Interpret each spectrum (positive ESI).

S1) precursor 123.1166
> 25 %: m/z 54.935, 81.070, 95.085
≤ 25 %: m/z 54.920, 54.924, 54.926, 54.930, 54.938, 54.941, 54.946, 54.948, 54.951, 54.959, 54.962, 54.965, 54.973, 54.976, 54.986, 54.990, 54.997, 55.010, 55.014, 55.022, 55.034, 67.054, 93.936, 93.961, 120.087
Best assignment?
Ion formula C9H15+; adduct and structure open. May be an in-source fragment. Much of the strong signal is not assigned to this ion. RT 7.5 min.

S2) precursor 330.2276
> 25 %: m/z 127.112 [C8H15O+], 169.122 [C10H17O2+], 187.133 [C10H19O3+], 271.154 [C14H23O5+]
≤ 25 %: m/z 85.028, 93.866, 93.893, 93.906, 93.920, 93.929, 93.943, 93.965, 93.991, 94.018, 109.101 [C8H13+], 131.127, 131.136, 143.019, 144.102 [C7H14NO2+], 145.049 [C6H9O4+], 173.054, 195.875, 195.920, 195.952, 196.046, 196.076, 196.155, 200.175
What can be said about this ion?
Tentatively the lipid CAR 10:1;O (C17H31NO5, [M+H]+). RT 7.6 min.

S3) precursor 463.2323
> 25 %: m/z 189.127 [C13H17O+], 269.190 [C19H25O+], 287.200 [C19H27O2+], 427.267, 445.278
≤ 25 %: m/z 120.105, 131.118, 131.132, 131.155, 187.112 [C13H15O+], 195.888, 195.919, 195.966, 195.992, 196.077, 196.140, 200.175, 203.141, 270.237, 341.011, 341.069, 341.127, 342.981, 352.236, 352.959, 409.351, 426.264, 444.276
Identity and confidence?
Ion C25H35O8+, likely [M+H]+ of C25H34O8; structure open. This scan alone may not settle the call. RT 7.6 min.
Chance of each structure for C25H34O8 [M+H]+: CC12CCC3C(CC=C4C=C(OC5OC(C(=O)O)C(O)C(O)C5O)CCC43C)C1CCC2=O 0.24; 6-dehydrotestosterone 17-glucosiduronic acid, CC12CCC(=O)C=C1C=CC1C2CCC2(C)C(OC3OC(C(=O)O)C(O)C(O)C3O)CCC12 0.05; other 0.71

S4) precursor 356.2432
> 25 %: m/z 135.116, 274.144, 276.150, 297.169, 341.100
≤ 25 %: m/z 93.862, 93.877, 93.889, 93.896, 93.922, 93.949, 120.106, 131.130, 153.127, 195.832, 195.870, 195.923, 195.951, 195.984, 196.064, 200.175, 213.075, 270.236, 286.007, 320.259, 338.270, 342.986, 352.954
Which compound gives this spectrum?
Best ion formula, uncertain: C19H34NO5+. Much of the strong signal is not assigned to this ion. RT 7.7 min.

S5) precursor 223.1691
> 25 %: m/z 149.132 [C11H17+], 205.158 [C14H21O+]
≤ 25 %: m/z 54.892, 54.895, 54.900, 54.903, 54.905, 54.908, 54.913, 54.915, 54.927, 54.934, 54.939, 54.944, 54.946, 93.857, 93.866, 93.888, 93.947, 107.085 [C8H11+], 109.101 [C8H13+], 120.086, 131.086, 177.163 [C13H21+], 181.122 [C11H17O2+], 187.148 [C14H19+], 195.855, 200.173
Which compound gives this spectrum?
Ion C14H23O2+, likely [M+H]+ of C14H22O2; structure open. RT 7.8 min.

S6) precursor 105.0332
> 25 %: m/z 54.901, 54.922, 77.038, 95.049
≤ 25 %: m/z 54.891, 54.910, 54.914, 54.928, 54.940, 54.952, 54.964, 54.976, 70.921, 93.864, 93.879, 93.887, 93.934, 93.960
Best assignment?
Best ion formula, uncertain: C7H5O+. Much of the strong signal is not assigned to this ion. RT 8.0 min.

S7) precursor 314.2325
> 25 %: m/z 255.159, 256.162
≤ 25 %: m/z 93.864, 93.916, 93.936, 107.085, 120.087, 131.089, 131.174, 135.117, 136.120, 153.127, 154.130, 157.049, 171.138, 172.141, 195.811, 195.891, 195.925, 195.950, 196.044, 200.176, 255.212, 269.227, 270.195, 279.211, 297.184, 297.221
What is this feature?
Ion formula C17H32NO4+; adduct and structure open. This scan alone may not settle the call. Much of the strong signal is not assigned to this ion. RT 8.0 min.

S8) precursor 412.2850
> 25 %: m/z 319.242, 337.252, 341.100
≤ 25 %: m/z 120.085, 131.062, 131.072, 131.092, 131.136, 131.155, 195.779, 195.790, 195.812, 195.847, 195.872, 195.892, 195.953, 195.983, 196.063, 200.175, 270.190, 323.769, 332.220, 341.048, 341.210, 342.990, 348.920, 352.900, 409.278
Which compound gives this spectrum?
Mass differences fit C2H5NO2 to 337.252. RT 8.0 min.

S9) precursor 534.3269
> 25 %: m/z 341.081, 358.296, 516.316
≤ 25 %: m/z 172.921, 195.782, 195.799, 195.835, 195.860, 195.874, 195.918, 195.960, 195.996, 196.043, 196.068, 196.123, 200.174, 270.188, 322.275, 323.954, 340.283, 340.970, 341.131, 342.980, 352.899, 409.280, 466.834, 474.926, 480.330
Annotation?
Best ion formula, uncertain: C26H48NO10+. Much of the strong signal is not assigned to this ion. RT 8.0 min.

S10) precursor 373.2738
> 25 %: m/z 217.086 [C13H13O3+], 355.263 [C24H35O2+]
≤ 25 %: m/z 93.859, 93.874, 93.902, 93.913, 93.958, 93.964, 93.984, 130.085, 131.079, 131.092, 131.113, 131.154, 195.808, 195.888, 195.984, 196.006, 196.085, 200.173, 244.225, 270.229, 313.285, 337.253 [C24H33O+], 341.103, 342.979, 352.945, 355.190
What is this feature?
Ion C24H37O3+, likely [M+H]+ of C24H36O3; structure open. Likely class: Steroids and steroid derivatives. RT 8.1 min.

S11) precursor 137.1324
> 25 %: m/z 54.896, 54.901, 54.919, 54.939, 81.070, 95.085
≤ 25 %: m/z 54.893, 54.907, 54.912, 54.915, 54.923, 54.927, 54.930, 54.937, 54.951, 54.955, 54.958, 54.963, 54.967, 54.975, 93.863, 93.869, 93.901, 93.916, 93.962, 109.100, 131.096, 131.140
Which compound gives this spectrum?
Ion formula C10H17+; adduct and structure open. Much of the strong signal is not assigned to this ion. RT 8.2 min.

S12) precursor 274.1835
> 25 %: m/z 257.157 [C14H25O2S+]
≤ 25 %: m/z 93.868, 93.876, 93.889, 93.894, 93.904, 93.936, 93.946, 93.956, 93.966, 93.985, 94.005, 94.011, 94.883, 120.086, 131.135, 131.150, 172.924, 189.055, 195.879, 195.907, 195.955, 196.015, 196.037, 196.072, 200.174, 229.126 [C12H21O2S+], 270.194
Annotation?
Best ion formula, uncertain: C14H28NO2S+. This scan alone may not settle the call. RT 8.2 min.

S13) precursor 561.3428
> 25 %: m/z 367.299 [C26H39O+], 385.310 [C26H41O2+], 543.330 [C32H47O7+]
≤ 25 %: m/z 143.007, 195.829, 195.855, 195.872, 195.884, 195.933, 195.951, 195.993, 196.018, 196.042, 196.073, 196.126, 200.170, 253.194, 323.271, 323.881, 341.084, 342.980, 348.921, 349.289 [C26H37+], 466.831, 474.923, 499.310, 516.602, 525.321 [C32H45O6+]
Best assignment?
Best ion formula, uncertain: C32H49O8+. RT 8.3 min.

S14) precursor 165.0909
> 25 %: m/z 137.096 [C9H13O+]
≤ 25 %: m/z 54.893, 54.897, 54.900, 54.905, 54.908, 54.912, 54.917, 54.921, 54.923, 54.928, 54.930, 54.934, 54.938, 54.946, 54.954, 54.955, 54.959, 54.965, 54.971, 54.977, 54.988, 93.895, 93.920, 109.101 [C8H13+], 119.085 [C9H11+], 131.173, 147.080 [C10H11O+]
What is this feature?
Ion C10H13O2+, likely [M+H]+ of C10H12O2; structure open. RT 8.4 min.

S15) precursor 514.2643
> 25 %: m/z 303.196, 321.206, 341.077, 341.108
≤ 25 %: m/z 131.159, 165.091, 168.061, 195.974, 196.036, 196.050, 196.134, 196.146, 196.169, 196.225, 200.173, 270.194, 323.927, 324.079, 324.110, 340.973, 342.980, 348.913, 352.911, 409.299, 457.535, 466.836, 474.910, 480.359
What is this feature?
Ion C25H40NO10+, likely [M+NH4]+ of C25H36O10; structure open. RT 8.4 min.

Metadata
Sample origin: Homo sapiens
MS platform: LTQ Orbitrap
Study design: Postprandial urine metabolomics in a randomized, single-blinded, two-arm trial of bilberry (Vaccinium myrtillus) and blueberry (Vaccinium corymbosum) supplements. Urine was collected at baseline and several times after intake to follow metabolite kinetics. The data were used to test feature-based molecular networking with nutrition-specific spectral libraries.
This injection: time: 0 min; material: urine; method: positive ionization, DDA, LTQ Orbitrap; treatment: blueberry (Vaccinium corymbosum) supplement
Dataset: FBMN Bilberry Blueberry Intervention Human Trial Urine
MassIVE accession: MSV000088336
